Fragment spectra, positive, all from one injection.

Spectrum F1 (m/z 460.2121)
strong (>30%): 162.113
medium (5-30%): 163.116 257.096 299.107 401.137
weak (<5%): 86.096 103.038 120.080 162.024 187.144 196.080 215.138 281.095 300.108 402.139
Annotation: Neutral losses: C3H9N to 401.137. Small ions: 162.113 C7H16NO3+. Candidate ion formulas, none certain: C20H34N3O7S+ (83% of fragment height). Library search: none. Retention time: 248 s.

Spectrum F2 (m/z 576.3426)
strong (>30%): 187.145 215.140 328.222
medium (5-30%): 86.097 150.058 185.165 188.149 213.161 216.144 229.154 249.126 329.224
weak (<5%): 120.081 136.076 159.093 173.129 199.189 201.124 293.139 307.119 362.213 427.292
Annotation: Tentative composition C26H50N5O7S+. Class: Carboxylic acids and derivatives. Retention time: 255 s.
Assigned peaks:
328.222 C16H30N3O4+
229.154 C11H21N2O3+
215.140 C10H19N2O3+
187.145 C9H19N2O2+
185.165 C10H21N2O+
150.058 C5H12NO2S+
120.081 C8H10N+
86.097 C5H12N+

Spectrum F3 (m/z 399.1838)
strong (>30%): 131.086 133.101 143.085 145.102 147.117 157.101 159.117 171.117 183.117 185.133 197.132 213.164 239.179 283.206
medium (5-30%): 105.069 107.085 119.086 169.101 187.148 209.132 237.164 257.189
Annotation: Candidate ion formulas, none certain: C23H28ClN2O2+ (100% of fragment height); C20H31O6S+ (95% of fragment height). If right, neutral C23H27ClN2O2, [M+H]+. If C23H28ClN2O2+: assigned ions: 283.206 C20H27O+, 257.189 C18H25O+, 239.179 C18H23+, 237.164 C18H21+, 213.164 C16H21+, 209.132 C16H17+, 197.132 C15H17+, 187.148 C14H19+, 185.133 C14H17+, 183.117 C14H15+, 171.117 C13H15+, 169.101 C13H13+, 159.117 C12H15+, 157.101 C12H13+, 147.117 C11H15+, 145.102 C11H13+, 143.085 C11H11+, 133.101 C10H13+, 131.086 C10H11+, 119.086 C9H11+, 107.085 C8H11+, 105.069 C8H9+. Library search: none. Retention time: 257 s.

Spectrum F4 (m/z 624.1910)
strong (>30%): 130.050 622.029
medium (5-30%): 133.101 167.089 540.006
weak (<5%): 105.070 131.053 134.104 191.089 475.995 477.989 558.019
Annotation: Small ions: 133.101 C10H13+, 130.050 C5H8NO3+. No formula scored well. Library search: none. Retention time: 271 s.

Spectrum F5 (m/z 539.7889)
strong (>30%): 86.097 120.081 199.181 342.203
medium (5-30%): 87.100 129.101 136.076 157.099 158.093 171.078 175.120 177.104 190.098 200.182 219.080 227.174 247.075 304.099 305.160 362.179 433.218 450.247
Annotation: Small ions: 136.076 C8H10NO+, 120.081 C8H10N+, 86.097 C5H12N+. Often a marker: 136.076 (tyrosine immonium), 120.081 (phenylalanine immonium), 86.097 (leucine or isoleucine immonium); isomers are possible. No formula scored well. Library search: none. Retention time: 243 s.

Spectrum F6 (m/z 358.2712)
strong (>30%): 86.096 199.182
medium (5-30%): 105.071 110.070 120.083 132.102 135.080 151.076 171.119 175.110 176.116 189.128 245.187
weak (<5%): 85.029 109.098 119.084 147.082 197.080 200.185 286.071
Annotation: Likely formula C18H35N3O4 ([M+H]+, ion C18H36N3O4+). Retention time: 244 s.
Assigned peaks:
245.187 C12H25N2O3+ (loss of C6H11NO)
189.128 C13H17O+ (loss of C5H19N3O3)
175.110 C10H13N3+•
151.076 C9H11O2+
135.080 C9H11O+
132.102 C6H14NO2+
110.070 C5H8N3+
86.096 C5H12N+
85.029 C4H5O2+
Candidates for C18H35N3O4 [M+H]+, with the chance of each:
0.29 Leu-leu-leu, CC(C)CC(N)C(=O)NC(CC(C)C)C(=O)NC(CC(C)C)C(=O)O
0.06 Ile-Ile-Ile, CCC(C)C(N)C(=O)NC(C(=O)NC(C(=O)O)C(C)CC)C(C)CC
0.04 Leu-Ile-Ile, CCC(C)C(NC(=O)C(NC(=O)C(N)CC(C)C)C(C)CC)C(=O)O
0.04 Ile-Ile-Leu, CCC(C)C(N)C(=O)NC(C(=O)NC(CC(C)C)C(=O)O)C(C)CC
0.57 other

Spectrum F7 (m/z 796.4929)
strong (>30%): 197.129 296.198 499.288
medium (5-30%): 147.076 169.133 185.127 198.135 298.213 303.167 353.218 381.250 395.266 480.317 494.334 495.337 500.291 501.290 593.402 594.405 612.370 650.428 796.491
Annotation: Small ions: 147.076 C5H11N2O3+. No formula scored well. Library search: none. Retention time: 248 s.

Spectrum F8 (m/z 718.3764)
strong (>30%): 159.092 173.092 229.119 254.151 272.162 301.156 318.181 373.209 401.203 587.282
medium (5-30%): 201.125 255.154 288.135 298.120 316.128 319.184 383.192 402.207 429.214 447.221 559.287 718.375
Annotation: Small ions: 173.092 C7H13N2O3+, 159.092 C10H11N2+. Often a marker: 159.092 (tryptophan immonium); isomers are possible. No formula scored well. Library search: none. Retention time: 253 s.

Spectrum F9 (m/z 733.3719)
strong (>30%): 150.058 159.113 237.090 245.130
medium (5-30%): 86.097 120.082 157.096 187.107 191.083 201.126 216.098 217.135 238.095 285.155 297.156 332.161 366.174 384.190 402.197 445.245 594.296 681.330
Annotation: Small ions: 159.113 C7H15N2O2+, 86.097 C5H12N+. Often a marker: 86.097 (leucine or isoleucine immonium); isomers are possible. No formula scored well. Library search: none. Retention time: 267 s.

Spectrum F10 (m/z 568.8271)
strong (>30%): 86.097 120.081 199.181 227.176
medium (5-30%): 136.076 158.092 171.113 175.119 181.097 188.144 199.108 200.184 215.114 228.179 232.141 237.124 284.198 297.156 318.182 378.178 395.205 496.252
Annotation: Small ions: 171.113 C8H15N2O2+, 158.092 C6H12N3O2+, 136.076 C8H10NO+, 120.081 C8H10N+, 86.097 C5H12N+. Often a marker: 120.081 (phenylalanine immonium), 86.097 (leucine or isoleucine immonium); isomers are possible. No formula scored well. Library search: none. Retention time: 254 s.

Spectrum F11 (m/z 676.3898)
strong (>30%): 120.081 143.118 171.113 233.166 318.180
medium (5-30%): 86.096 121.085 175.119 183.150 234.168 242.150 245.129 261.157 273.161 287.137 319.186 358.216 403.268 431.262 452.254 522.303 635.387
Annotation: Small ions: 143.118 C7H15N2O+, 120.081 C8H10N+, 86.096 C5H12N+. Often a marker: 120.081 (phenylalanine immonium), 86.096 (leucine or isoleucine immonium); isomers are possible. No formula scored well. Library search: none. Retention time: 266 s.

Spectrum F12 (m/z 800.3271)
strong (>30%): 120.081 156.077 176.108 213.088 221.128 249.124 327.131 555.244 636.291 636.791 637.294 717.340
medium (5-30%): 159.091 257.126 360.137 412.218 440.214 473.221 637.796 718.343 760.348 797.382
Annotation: Small ions: 159.091 C10H11N2+, 156.077 C6H10N3O2+, 120.081 C8H10N+. Often a marker: 159.091 (tryptophan immonium), 120.081 (phenylalanine immonium); isomers are possible. No formula scored well. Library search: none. Retention time: 260 s.

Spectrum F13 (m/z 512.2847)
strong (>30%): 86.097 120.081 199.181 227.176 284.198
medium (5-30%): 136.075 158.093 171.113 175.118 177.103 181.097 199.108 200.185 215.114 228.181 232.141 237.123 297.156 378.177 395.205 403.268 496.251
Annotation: Small ions: 158.093 C6H12N3O2+, 120.081 C8H10N+, 86.097 C5H12N+. Often a marker: 120.081 (phenylalanine immonium), 86.097 (leucine or isoleucine immonium); isomers are possible. No formula scored well. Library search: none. Retention time: 243 s.

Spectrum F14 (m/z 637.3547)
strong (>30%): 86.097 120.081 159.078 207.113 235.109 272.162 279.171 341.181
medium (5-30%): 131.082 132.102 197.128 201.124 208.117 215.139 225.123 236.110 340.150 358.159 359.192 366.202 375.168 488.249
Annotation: Tentative composition C30H49N6O9+. Retention time: 259 s.
Assigned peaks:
488.249 C24H34N5O6+ (loss of C6H15NO3)
375.168 C20H25NO6+•
366.202 C18H28N3O5+
359.192 C15H27N4O6+
358.159 C13H22N6O6+•
340.150 C15H22N3O6+
279.171 C15H23N2O3+
235.109 C12H15N2O3+
225.123 C11H17N2O3+
215.139 C10H19N2O3+
207.113 C11H15N2O2+
201.124 C9H17N2O3+
197.128 C10H17N2O2+
132.102 C6H14NO2+
131.082 C5H11N2O2+
120.081 C8H10N+
86.097 C5H12N+

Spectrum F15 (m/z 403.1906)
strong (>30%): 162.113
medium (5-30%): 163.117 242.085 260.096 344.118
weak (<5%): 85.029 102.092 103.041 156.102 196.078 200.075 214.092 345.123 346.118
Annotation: Neutral losses: C3H9N to 344.118. Small ions: 162.113 C7H16NO3+. Candidate ion formulas, none certain: C18H31N2O6S+ (73% of fragment height). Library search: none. Retention time: 263 s.

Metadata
Sample origin: Kyphosus
Mass spectrometer: maXis
Preparation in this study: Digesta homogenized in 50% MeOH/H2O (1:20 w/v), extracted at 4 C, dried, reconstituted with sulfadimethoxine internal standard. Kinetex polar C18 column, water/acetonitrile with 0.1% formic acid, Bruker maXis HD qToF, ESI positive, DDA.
This injection: method: polar C18, ESI positive, DDA, maXis HD; gut section: midgut 3; extract: 50% MeOH/H2O; material: gut digesta
Data set: Fishgut Samples from Kona June 2019
Keywords: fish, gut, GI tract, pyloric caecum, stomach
